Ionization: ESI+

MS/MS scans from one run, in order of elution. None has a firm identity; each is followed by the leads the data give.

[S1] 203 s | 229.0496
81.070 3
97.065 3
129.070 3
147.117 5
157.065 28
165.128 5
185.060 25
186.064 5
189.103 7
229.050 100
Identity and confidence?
Ion C13H9O4+, likely [M+H]+ of C13H8O4; structure open.
Peak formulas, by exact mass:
  129.070 C10H9+ (C3O4 lost)
  157.065 C11H9O+ (C2O3 lost)
  185.060 C12H9O2+ (CO2 lost)
  229.050 C13H9O4+ precursor
Chance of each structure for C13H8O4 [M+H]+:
  0.26 Urolithin, O=c1oc2cc(O)ccc2c2ccc(O)cc12
  0.06 4-methylpyrano[2,3-f]chromene-2,10-dione, Cc1cc(=O)oc2c1ccc1occc(=O)c12
  0.04 10-methylpyrano[2,3-f]chromene-4,8-dione, Cc1cc(=O)oc2ccc3c(=O)ccoc3c12
  0.64 not listed

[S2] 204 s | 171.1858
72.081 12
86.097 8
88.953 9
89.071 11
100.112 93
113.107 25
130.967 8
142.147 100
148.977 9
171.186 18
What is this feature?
Ion C10H23N2+, likely [M+H]+ of C10H22N2; structure open.
Peak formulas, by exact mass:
  72.081 C4H10N+ (C6H13N lost)
  86.097 C5H12N+ (C5H11N lost)
  100.112 C6H14N+ (C4H9N lost)
  113.107 C6H13N2+ (C4H10 lost)
  171.186 C10H23N2+ precursor
Chance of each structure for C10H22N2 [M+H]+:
  0.15 N,N,N',N'-tetraethylethene-1,2-diamine, CCN(C=CN(CC)CC)CC
  0.85 not listed

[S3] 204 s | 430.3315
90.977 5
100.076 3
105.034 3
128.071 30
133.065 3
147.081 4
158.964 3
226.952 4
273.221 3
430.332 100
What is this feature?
Ion formula probably C27H44NO3+.
Peak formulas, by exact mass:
  100.076 C5H10NO+
  105.034 C7H5O+
  128.071 C6H10NO2+
  133.065 C9H9O+
  147.081 C10H11O+
  273.221 C19H29O+
  430.332 C27H44NO3+ precursor

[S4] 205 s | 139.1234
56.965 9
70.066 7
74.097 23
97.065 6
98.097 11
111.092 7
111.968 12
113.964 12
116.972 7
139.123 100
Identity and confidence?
Ion formula probably C8H15N2+. This spectrum alone may not be enough to confirm it.

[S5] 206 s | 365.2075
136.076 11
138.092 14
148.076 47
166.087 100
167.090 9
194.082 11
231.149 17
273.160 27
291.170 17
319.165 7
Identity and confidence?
Ion formula probably C19H29N2O5+.
Peak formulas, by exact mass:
  136.076 C8H10NO+
  138.092 C8H12NO+
  148.076 C9H10NO+
  166.087 C9H12NO2+
  194.082 C10H12NO3+
  231.149 C14H19N2O+
  273.160 C16H21N2O2+ (C3H8O3 lost)
  291.170 C16H23N2O3+ (C3H6O2 lost)
  319.165 C17H23N2O4+ (C2H6O lost)

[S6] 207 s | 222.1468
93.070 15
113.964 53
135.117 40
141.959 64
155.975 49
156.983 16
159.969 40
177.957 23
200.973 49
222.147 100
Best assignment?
Ion formula C11H21NNaO2+; adduct and structure open. Another ion of the same compound would help confirm this. Much of the strong signal is not assigned to this ion.

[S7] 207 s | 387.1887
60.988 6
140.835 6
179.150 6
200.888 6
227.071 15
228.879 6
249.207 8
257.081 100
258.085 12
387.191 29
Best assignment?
Ion formula probably C19H28N2NaO5+. A better scan would help confirm this.

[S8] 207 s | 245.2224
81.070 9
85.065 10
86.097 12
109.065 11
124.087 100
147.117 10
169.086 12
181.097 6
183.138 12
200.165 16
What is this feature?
Mass differences fit C2H7N to 200.165. Small ions: 86.097 C5H12N+, 85.065 C5H9O+, 81.070 C6H9+. No formula scored well. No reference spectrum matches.
